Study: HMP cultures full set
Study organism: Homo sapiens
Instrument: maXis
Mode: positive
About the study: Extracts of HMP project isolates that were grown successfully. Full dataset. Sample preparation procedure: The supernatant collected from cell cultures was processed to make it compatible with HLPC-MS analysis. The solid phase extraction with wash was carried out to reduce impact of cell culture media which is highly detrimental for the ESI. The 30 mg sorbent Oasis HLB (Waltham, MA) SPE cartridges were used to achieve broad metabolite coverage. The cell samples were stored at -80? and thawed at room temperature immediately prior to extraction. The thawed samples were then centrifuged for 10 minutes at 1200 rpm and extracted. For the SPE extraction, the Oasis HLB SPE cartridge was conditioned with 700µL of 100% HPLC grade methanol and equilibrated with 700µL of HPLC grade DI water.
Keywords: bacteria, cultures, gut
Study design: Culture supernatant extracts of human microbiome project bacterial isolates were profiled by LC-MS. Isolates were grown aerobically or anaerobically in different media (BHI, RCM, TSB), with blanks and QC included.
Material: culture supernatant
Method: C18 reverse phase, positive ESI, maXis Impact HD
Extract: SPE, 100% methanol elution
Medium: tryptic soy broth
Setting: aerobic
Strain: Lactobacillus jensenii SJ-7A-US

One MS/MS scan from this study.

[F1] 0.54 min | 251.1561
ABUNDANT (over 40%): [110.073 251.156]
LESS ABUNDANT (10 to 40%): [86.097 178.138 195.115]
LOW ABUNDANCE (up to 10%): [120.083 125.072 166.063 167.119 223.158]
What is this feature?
No confident formula. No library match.
